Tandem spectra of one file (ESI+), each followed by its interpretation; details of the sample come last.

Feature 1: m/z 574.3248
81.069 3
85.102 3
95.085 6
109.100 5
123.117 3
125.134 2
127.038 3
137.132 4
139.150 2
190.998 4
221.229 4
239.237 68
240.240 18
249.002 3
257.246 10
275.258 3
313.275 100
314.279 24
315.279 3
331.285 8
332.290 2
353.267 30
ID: Tentatively the lipid SQMG 16:0 (C25H48O11S, [M+NH4]+). (p = 0.52). Retention time: 415 s.
Peaks: m/z 331.285 C19H39O4+ | m/z 313.275 C19H37O3+ | m/z 257.246 C16H33O2+ | m/z 239.237 C16H31O+ | m/z 137.132 C10H17+ | m/z 109.100 C8H13+ | m/z 95.085 C7H11+

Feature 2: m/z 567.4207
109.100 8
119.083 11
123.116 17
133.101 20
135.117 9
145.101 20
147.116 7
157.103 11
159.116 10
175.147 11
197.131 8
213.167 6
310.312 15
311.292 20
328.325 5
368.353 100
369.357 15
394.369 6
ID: Ion formula C40H55O2+; adduct and structure open. This scan alone may not settle the call. Some main peaks are unassigned, so the spectrum may be mixed. Retention time: 517 s.

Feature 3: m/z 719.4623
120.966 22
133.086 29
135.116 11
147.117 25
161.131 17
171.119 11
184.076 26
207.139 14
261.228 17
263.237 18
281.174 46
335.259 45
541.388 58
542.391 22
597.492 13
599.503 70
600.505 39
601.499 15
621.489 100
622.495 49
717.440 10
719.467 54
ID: Fragments with one fitting formula: 147.117 C11H15+, 135.116 C10H15+, 133.086 C6H13O3+. Possible markers: 133.086 (polyethylene glycol unit). Retention time: 505 s.

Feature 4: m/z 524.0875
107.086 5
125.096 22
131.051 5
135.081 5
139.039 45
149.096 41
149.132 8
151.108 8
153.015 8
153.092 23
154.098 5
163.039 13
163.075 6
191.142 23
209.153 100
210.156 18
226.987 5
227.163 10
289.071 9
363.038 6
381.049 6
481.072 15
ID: Fragments with one fitting formula: 149.132 C11H17+, 149.096 C10H13O+, 139.039 C7H7O3+, 125.096 C8H13O+. Retention time: 198 s.

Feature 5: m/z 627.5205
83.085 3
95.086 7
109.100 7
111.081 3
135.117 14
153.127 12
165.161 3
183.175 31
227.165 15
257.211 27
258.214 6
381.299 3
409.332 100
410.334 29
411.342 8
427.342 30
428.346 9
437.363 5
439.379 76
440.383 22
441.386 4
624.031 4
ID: Best ion formula, uncertain: C37H71O7+. Retention time: 675 s.
Peaks: m/z 439.379 C27H51O4+ (loss of C10H20O3) | m/z 437.363 C27H49O4+ (loss of C10H22O3) | m/z 427.342 C25H47O5+ | m/z 409.332 C25H45O4+ | m/z 257.211 C15H29O3+ | m/z 227.165 C13H23O3+ | m/z 183.175 C12H23O+ | m/z 153.127 C10H17O+ | m/z 135.117 C10H15+ | m/z 109.100 C8H13+ | m/z 95.086 C7H11+

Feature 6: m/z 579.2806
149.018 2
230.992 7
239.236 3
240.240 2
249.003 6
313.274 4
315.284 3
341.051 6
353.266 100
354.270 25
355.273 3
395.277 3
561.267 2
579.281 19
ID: Probably SQMG 16:0, C25H48O11S, as [M+Na]+. (p = 0.74). Retention time: 413 s.
Peaks: m/z 579.281 C25H48NaO11S+ (precursor) | m/z 353.266 C19H38NaO4+ | m/z 313.274 C19H37O3+

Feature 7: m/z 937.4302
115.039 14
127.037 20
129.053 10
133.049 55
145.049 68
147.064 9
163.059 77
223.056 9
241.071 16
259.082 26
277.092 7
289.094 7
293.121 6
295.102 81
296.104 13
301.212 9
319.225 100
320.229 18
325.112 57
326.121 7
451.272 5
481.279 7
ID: Tentatively C=C1CC23CCC4C(C)(C(=O)OC5OC(CO)C(O)C(O)C5O)CCCC4(C)C2CCC1(OC1OC(CO)C(O)C(OC2OCC(O)C(O)C2O)C1OC1OC(CO)C(O)C(O)C1O)C3 or a related isomer (C43H68O22, [M+H]+). (p = 0.52). Retention time: 296 s.
Possible structures for C43H68O22 [M+H]+ (probability): 0.09 C=C1CC23CCC4C(C)(C(=O)OC5OC(CO)C(O)C(O)C5O)CCCC4(C)C2CC(OC2OC(CO)C(O)C(OC4OC(CO)C(O)C(O)C4O)C2OC2OCC(O)C(O)C2O)C1C3 | 0.08 C=C1CC23CCC4C(C)(C(=O)OC5OC(CO)C(O)C(O)C5O)CCCC4(C)C2CCC1(OC1OC(CO)C(O)C(OC2OC(CO)C(O)C(O)C2O)C1OC1OCC(O)C(O)C1O)C3 | 0.05 C=C1CC23CCC4C(C)(C(=O)OC5OC(CO)C(O)C(O)C5O)CCCC4(C)C2CCC1(OC1OC(CO)C(O)C(OC2OCC(O)C(O)C2O)C1OC1OC(CO)C(O)C(O)C1O)C3 | 0.04 C=C1CC23CCC4C(C)(C(=O)OC5OC(COC6OCC(O)C(O)C6O)C(O)C(O)C5O)CCCC4(C)C2CCC1(OC1OC(CO)C(O)C(O)C1OC1OC(CO)C(O)C(O)C1O)C3 | 0.03 C=C1CC23CCC4C(C)(C(=O)OC5OC(CO)C(O)C(OC6OC(CO)C(O)C(O)C6O)C5OC5OCC(O)C(O)C5O)CCCC4(C)C2CCC1(OC1OC(CO)C(O)C(O)C1O)C3 | 0.71 something else
Peaks: m/z 481.279 C26H41O8+ | m/z 325.112 C12H21O10+ | m/z 319.225 C20H31O3+ | m/z 295.102 C11H19O9+ | m/z 293.121 C12H21O8+ | m/z 277.092 C11H17O8+ | m/z 259.082 C11H15O7+ | m/z 241.071 C11H13O6+ | m/z 163.059 C6H11O5+ | m/z 145.049 C6H9O4+ | m/z 133.049 C5H9O4+ | m/z 115.039 C5H7O3+

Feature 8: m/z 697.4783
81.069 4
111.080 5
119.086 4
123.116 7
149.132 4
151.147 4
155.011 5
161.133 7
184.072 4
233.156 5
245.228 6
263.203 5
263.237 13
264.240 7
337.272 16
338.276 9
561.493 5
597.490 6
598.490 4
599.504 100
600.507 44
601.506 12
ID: Tentatively the lipid PA 36:4 (C39H69O8P, [M+H]+). (p = 0.52). Retention time: 430 s.
Peaks: m/z 599.504 C39H67O4+ (loss of H3PO4) | m/z 337.272 C21H37O3+ | m/z 263.237 C18H31O+ | m/z 161.133 C12H17+ | m/z 149.132 C11H17+ | m/z 123.116 C9H15+ | m/z 111.080 C7H11O+ | m/z 81.069 C6H9+

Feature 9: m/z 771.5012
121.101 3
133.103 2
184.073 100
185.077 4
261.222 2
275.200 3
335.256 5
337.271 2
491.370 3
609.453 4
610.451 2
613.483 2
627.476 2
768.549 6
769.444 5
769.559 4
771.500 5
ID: Probably PS 35:4, C41H72NO10P, as [M+H]+. The selected precursor is its M+1 isotope peak. (p = 0.70). Retention time: 521 s.

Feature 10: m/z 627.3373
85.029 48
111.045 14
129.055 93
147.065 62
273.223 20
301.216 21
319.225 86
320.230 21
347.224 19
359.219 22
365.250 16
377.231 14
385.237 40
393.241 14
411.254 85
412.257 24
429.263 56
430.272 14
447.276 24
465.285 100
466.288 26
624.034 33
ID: Likely formula C32H50O12 ([M+H]+, ion C32H51O12+). Class: Prenol lipids. (p = 0.77). Retention time: 298 s.
Possible structures for C32H50O12 [M+H]+ (probability): 0.06 C=C1C2CCC3C4(C)CCCC(C)(C(=O)OC5OC(CO)C(O)C(O)C5O)C4CCC3(C2)C1OC1OC(C)C(O)C(O)C1O | 0.04 C=C1CC23CCC4C(C)(C(=O)OC5OC(CO)C(O)C(O)C5O)CCCC4(C)C2CCC1(OC1CC(O)C(O)C(CO)O1)C3 | 0.90 something else
Peaks: m/z 465.285 C26H41O7+ (loss of C6H10O5) | m/z 430.272 C26H38O5+• | m/z 429.263 C26H37O5+ (loss of C6H14O7) | m/z 385.237 C24H33O4+ | m/z 377.231 C22H33O5+ | m/z 359.219 C22H31O4+ | m/z 319.225 C20H31O3+ | m/z 301.216 C20H29O2+ | m/z 147.065 C6H11O4+ | m/z 129.055 C6H9O3+ | m/z 85.029 C4H5O2+

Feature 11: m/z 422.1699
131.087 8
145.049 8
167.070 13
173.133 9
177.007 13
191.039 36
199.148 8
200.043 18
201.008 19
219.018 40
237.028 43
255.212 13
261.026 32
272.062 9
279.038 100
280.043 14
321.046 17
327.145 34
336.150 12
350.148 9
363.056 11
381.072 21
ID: Fragments with one fitting formula: 173.133 C13H17+. Retention time: 290 s.

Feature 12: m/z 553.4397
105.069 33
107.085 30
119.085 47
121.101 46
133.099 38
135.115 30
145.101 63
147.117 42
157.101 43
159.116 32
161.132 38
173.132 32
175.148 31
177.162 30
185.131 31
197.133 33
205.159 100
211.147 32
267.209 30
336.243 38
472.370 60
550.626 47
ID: Candidate ion formulas, none certain: C40H57O+ (score 0.53, explains 77%). If C40H57O+: main product ions: 267.209 C20H27+, 211.147 C16H19+, 205.159 C14H21O+, 185.131 C14H17+, 175.148 C13H19+, 173.132 C13H17+, 161.132 C12H17+, 159.116 C12H15+, 157.101 C12H13+, 147.117 C11H15+, 145.101 C11H13+, 121.101 C9H13+, 119.085 C9H11+, 107.085 C8H11+, 105.069 C8H9+. Retention time: 622 s.

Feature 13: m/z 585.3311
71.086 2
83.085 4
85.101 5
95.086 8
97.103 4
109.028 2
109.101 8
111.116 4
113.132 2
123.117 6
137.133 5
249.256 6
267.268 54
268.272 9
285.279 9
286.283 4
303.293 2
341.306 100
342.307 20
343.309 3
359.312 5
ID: Probably SQMG 18:0, C27H52O11S, as [M+H]+. (p = 0.80). Retention time: 454 s.
Peaks: m/z 341.306 C21H41O3+ | m/z 285.279 C18H37O2+ | m/z 267.268 C18H35O+ | m/z 137.133 C10H17+ | m/z 123.117 C9H15+ | m/z 109.101 C8H13+ | m/z 95.086 C7H11+ | m/z 85.101 C6H13+

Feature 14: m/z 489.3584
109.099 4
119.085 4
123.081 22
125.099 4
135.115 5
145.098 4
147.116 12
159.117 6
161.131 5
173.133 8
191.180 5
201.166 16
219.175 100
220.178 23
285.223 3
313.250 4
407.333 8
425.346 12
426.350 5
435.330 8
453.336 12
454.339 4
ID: Best ion formula, uncertain: C30H49O5+. This ion alone may not settle the call. (p = 0.83). Retention time: 469 s.
Peaks: m/z 453.336 C30H45O3+ (loss of 2 H2O) | m/z 219.175 C15H23O+ | m/z 191.180 C14H23+ | m/z 173.133 C13H17+ | m/z 159.117 C12H15+ | m/z 147.116 C11H15+ | m/z 123.081 C8H11O+ | m/z 119.085 C9H11+

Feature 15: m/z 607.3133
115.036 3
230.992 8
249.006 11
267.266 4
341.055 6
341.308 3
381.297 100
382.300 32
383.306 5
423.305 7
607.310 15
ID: Probably SQMG 18:0, C27H52O11S, as [M+Na]+. (p = 0.79). Retention time: 455 s.
Peaks: m/z 607.310 C27H52NaO11S+ (precursor) | m/z 423.305 C23H44NaO5+ (loss of C4H8O6S) | m/z 249.006 C8H9O7S+

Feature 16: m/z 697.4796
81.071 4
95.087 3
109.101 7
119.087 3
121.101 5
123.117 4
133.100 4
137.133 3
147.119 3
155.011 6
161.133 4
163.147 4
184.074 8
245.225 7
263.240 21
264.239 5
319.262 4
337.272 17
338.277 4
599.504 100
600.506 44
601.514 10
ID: Best ion formula, uncertain: C39H70O8P+. This ion alone may not settle the call. (p = 0.63). Retention time: 458 s.
Peaks: m/z 599.504 C39H67O4+ (loss of H3PO4) | m/z 337.272 C21H37O3+ | m/z 245.225 C18H29+ | m/z 161.133 C12H17+ | m/z 133.100 C10H13+ | m/z 121.101 C9H13+ | m/z 109.101 C8H13+ | m/z 81.071 C6H9+

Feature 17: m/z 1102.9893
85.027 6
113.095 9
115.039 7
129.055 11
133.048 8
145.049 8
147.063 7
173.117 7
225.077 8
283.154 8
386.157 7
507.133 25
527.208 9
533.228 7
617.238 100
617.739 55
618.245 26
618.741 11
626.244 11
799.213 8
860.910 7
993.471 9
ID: Fragments with one fitting formula: 173.117 C9H17O3+, 129.055 C6H9O3+, 115.039 C5H7O3+, 85.027 C4H5O2+. Retention time: 353 s.

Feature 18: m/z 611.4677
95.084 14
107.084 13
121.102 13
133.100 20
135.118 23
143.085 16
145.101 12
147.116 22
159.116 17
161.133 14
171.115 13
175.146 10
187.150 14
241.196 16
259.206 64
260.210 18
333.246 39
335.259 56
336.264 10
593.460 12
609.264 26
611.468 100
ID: Fragments with one fitting formula: 161.133 C12H17+, 159.116 C12H15+, 147.116 C11H15+, 145.101 C11H13+, 143.085 C11H11+, 121.102 C9H13+. Retention time: 509 s.

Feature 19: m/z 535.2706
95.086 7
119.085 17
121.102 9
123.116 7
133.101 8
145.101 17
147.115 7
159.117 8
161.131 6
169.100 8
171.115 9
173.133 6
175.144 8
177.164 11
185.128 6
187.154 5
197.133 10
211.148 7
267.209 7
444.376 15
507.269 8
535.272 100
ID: Fragments with one fitting formula: 169.100 C13H13+, 159.117 C12H15+, 145.101 C11H13+, 133.101 C10H13+, 123.116 C9H15+, 119.085 C9H11+, 95.086 C7H11+. Retention time: 541 s.

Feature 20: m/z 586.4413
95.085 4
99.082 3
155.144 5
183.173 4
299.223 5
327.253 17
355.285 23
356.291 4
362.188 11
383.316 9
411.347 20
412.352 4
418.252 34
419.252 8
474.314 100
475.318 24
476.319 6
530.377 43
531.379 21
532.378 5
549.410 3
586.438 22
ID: Likely formula C36H60NO3P ([M+H]+, ion C36H61NO3P+). Class: Benzene and substituted derivatives. (p = 0.79). Retention time: 674 s.
Possible structures for C36H60NO3P [M+H]+ (probability): 0.11 CCCCN(CCCC)P(=O)(Oc1ccc(C(C)(C)C)cc1C(C)(C)C)Oc1ccc(C(C)(C)C)cc1C(C)(C)C (in silico) | 0.03 CC(C)(C)c1cc(C(C)(C)C)c(OP(N)(=O)Oc2c(C(C)(C)C)cc(C(C)(C)C)cc2C(C)(C)C)c(C(C)(C)C)c1 (in silico) | 0.86 something else
Peaks: m/z 586.438 C36H61NO3P+ (precursor) | m/z 530.377 C32H53NO3P+ (loss of C4H8) | m/z 474.314 C28H45NO3P+ (loss of C8H16) | m/z 418.252 C24H37NO3P+ (loss of C12H24) | m/z 362.188 C20H29NO3P+

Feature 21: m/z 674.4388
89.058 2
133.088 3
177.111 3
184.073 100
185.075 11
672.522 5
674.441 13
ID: Best ion formula, uncertain: C35H65NO9P+. Class: Glycerophospholipids. (p = 0.76). Retention time: 463 s.
Peaks: m/z 674.441 C35H65NO9P+ (precursor) | m/z 184.073 C5H15NO4P+

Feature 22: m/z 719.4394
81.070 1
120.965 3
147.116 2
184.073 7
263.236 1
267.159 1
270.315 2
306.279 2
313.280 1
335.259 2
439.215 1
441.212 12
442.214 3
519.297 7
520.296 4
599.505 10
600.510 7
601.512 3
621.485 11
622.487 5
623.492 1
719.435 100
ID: Fragments with one fitting formula: 147.116 C11H15+, 81.070 C6H9+. Retention time: 479 s.

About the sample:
Source given for the study: food metagenome
Mass spectrometer: maXis
Run details: method: C18 reverse phase UHPLC, ESI positive, Bruker maXis impact HD; material: beverage; setting: liquid; extract: ethanol-water (9:1); food category: beverage_nonalcoholic
Data set: GFOP - Food - Beverage - Data set 1
